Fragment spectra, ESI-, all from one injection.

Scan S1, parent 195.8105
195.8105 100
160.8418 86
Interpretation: Reads as inorganic or metal-containing ion. This scan alone may not settle the call. (p = 0.77). RT 4.9 min. Energy setting: 30.

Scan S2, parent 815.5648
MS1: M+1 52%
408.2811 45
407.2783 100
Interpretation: Ion formula C48H79O10-; adduct and structure open. RT 4.9 min. Energy setting: 30.

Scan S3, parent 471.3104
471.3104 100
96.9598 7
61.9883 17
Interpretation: Ion formula probably C29H43O5-. This scan alone may not settle the call. The spectrum may be mixed. RT 4.9 min. Energy setting: 30.

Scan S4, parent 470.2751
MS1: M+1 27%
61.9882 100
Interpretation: Ion formula probably C24H40NO8-. (p = 0.74). RT 4.9 min. Energy setting: 30.

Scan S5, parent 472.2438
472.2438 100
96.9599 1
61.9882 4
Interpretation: Ion formula C24H39O7S-; adduct and structure open. The selected precursor is its M+1 isotope peak. RT 4.9 min. Energy setting: 30.

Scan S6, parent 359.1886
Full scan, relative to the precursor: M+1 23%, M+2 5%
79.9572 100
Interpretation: Ion formula probably C18H31O5S-. (p = 0.54). RT 4.9 min. Energy setting: 30.
Possible structures for C18H32O5S [M-H]- (probability): 12-sulfooctadeca-9,12-dienoic acid, CCCCCC=C(CC=CCCCCCCCC(=O)O)S(=O)(=O)O: 0.41; other: 0.59

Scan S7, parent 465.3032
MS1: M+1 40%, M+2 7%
465.3037 100 C27H45O4S- (precursor)
447.3098 1
435.3108 1
96.9599 7 HO4S-
Interpretation: [M-H]- of C27H46O4S; a weak lead is cholesterol sulfate, CC(C)CCCC(C)C1CCC2C3CC=C4CC(OS(=O)(=O)O)CCC4(C)C3CCC12C or something close to it. (p = 0.52). RT 4.9 min. Energy setting: 30.
Possible structures for C27H46O4S [M-H]- (probability): cholesterol sulfate, CC(C)CCCC(C)C1CCC2C3CC=C4CC(OS(=O)(=O)O)CCC4(C)C3CCC12C: 0.38; CC(C)CCCC(C)C1CCC2C3CC=C4C(OS(=O)(=O)O)CCCC4(C)C3CCC12C: 0.13; CC(CCC(C)(C)C)C1CCC2C3CC=C4CC(OS(=O)(=O)O)CCC4(C)C3CCC12C: 0.09; CC(C)CCCC(C)C1CC2C3CC=C4CC(OS(=O)(=O)O)CCC4(C)C3CCC2(C)C1: 0.06; CC(C)CCCC(C)C1CCC2C3CC=C4CCCC(OS(=O)(=O)O)C4(C)C3CCC12C: 0.03; other: 0.31

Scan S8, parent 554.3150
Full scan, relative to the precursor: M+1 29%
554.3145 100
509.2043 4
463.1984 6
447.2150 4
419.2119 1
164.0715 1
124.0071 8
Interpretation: Likely formula C29H49NO7S ([M-H]-, ion C29H48NO7S-). RT 4.9 min. Energy setting: 30.

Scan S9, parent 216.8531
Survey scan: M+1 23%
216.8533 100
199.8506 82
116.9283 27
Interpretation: Reads as inorganic or metal-containing ion. (p = 0.80). RT 4.9 min. Energy setting: 30.

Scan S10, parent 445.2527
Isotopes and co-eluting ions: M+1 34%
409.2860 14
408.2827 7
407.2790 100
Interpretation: Likely cholic acid, CC(CCC(=O)O)C1CCC2C3C(O)CC4CC(O)CCC4(C)C3CC(O)C12C or a close isomer (C24H40O5, [M+Cl]-). The selected precursor is its M+2 isotope peak. (p = 0.70). RT 4.9 min. Energy setting: 30.

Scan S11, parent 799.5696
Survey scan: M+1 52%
408.2823 6
407.2786 100 C24H39O5-
Interpretation: Ion formula probably C48H79O9-. (p = 0.58). RT 4.9 min. Energy setting: 30.
Possible structures for C48H80O9 [M-H]- (probability): CC(CCC(=O)O)C1CCC(C)C2C(O)CC3CC(OC(=O)CCC(C)C4CCC5C6C(O)CC7CC(O)CCC7(C)C6CC(O)C45C)CCC3(C)C2CC(O)C1: 0.25; other: 0.75

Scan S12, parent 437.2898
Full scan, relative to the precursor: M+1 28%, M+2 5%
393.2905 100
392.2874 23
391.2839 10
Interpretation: Ion formula probably C25H41O6-. Some main peaks are unassigned, so the spectrum may be mixed. RT 5.0 min. Energy setting: 30.

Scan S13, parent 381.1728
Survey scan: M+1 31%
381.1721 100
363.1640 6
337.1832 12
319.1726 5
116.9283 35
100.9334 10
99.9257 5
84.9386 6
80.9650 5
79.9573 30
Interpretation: Likely chromium adduct ion: CrC18H33O5-. (p = 0.50). RT 5.0 min. Energy setting: 30.

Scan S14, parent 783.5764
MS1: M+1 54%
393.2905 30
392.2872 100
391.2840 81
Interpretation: Ion formula C48H79O8-; adduct and structure open. Some main peaks are unassigned, so the spectrum may be mixed. RT 5.0 min. Energy setting: 30.

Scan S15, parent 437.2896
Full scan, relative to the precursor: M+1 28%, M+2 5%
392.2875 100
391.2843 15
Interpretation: Ion formula probably C25H41O6-. Some main peaks are unassigned, so the spectrum may be mixed. RT 5.0 min. Energy setting: 30.

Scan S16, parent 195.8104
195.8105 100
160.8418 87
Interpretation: Reads as inorganic or metal-containing ion. This scan alone may not settle the call. (p = 0.76). RT 5.0 min. Energy setting: 30.

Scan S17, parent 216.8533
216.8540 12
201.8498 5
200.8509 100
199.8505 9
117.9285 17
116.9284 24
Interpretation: Reads as inorganic or metal-containing ion. (p = 0.80). RT 5.0 min. Energy setting: 30.

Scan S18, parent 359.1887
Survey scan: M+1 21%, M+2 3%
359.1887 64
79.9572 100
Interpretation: Ion formula probably C18H31O5S-. (p = 0.67). RT 5.0 min. Energy setting: 30.
Possible structures for C18H32O5S [M-H]- (probability): 12-sulfooctadeca-9,12-dienoic acid, CCCCCC=C(CC=CCCCCCCCC(=O)O)S(=O)(=O)O: 0.18; 2-sulfooctadeca-9,12-dienoic acid, CCCCCC=CCC=CCCCCCCC(C(=O)O)S(=O)(=O)O: 0.05; other: 0.77

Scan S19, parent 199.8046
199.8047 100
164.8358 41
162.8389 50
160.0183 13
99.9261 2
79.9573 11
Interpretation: Reads as inorganic or metal-containing ion. (p = 0.80). RT 5.0 min. Energy setting: 30.

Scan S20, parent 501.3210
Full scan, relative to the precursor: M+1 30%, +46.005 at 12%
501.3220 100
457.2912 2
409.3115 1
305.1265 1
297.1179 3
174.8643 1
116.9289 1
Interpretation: Ion formula probably C30H45O6-. This scan alone may not settle the call. RT 5.0 min. Energy setting: 30.

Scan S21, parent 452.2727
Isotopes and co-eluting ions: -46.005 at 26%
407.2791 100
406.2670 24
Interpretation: Ion formula C25H39O7-; adduct and structure open. The selected precursor is its M+1 isotope peak. (p = 0.98). RT 5.0 min. Energy setting: 30.

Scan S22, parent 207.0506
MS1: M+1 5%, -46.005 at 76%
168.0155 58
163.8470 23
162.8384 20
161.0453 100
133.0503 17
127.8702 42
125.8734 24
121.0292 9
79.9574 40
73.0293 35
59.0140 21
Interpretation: Ion formula C7H11O7-; adduct and structure open. Some main peaks are unassigned, so the spectrum may be mixed. RT 5.0 min. Energy setting: 30.

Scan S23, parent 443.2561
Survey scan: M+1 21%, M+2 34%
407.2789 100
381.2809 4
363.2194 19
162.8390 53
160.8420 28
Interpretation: [M+Cl]- of C24H40O5; best candidate, uncertain: cholic acid, CC(CCC(=O)O)C1CCC2C3C(O)CC4CC(O)CCC4(C)C3CC(O)C12C. RT 5.0 min. Energy setting: 30.

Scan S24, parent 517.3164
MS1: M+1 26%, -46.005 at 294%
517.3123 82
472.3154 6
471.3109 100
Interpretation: Precursor loses CH2O2 to 471.3109. Tentative formulas, best first: C30H45O7- (score 0.84, explains 44%). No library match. RT 5.0 min. Energy setting: 30.

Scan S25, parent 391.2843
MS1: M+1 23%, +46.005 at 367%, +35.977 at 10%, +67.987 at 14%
391.2844 100 C24H39O4- (precursor)
311.2227 1 C18H31O4- (C6H8 lost)
293.2125 1 C18H29O3- (C6H10O lost)
255.2324 7 C16H31O2- (C8H8O2 lost)
152.9955 1
96.9598 3
80.9649 1
79.9572 2
Interpretation: Ion formula probably C24H39O4-. Possibly formed in the source. (p = 0.82). RT 5.0 min. Energy setting: 30.

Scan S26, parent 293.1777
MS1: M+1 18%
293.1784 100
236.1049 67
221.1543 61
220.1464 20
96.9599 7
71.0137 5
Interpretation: Likely Myristyl sulfate, CCCCCCCCCCCCCCOS(=O)(=O)O or a close isomer (C14H30O4S, [M-H]-). RT 5.0 min. Energy setting: 30.

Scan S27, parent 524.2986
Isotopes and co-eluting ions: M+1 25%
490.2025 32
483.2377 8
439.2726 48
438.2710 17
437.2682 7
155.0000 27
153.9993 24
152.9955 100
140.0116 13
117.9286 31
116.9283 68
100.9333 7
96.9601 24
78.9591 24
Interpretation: Tentatively the lipid LPS 18:0 (C24H48NO9P, [M-H]-). RT 5.0 min. Energy setting: 30.

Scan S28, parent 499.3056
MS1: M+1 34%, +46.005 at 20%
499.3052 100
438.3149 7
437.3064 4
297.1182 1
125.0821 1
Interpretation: Ion formula C30H43O6-; adduct and structure open. RT 5.0 min. Energy setting: 30.

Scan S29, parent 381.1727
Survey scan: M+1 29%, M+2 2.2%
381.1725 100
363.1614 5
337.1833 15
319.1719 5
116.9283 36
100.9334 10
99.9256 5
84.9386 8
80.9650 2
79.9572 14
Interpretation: Likely chromium adduct ion: CrC18H33O5-. (p = 0.50). RT 5.0 min. Energy setting: 30.

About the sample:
Organism: Mus musculus
Instrument: Thermo Orbitrap Exploris 120
Dose: 12 mg/kg
Material: ileal contents
Treatment: sodium fluoride (gavage)
Extract: 80% methanol-water
Strain: C57BL/6J
Time: 8 weeks
Data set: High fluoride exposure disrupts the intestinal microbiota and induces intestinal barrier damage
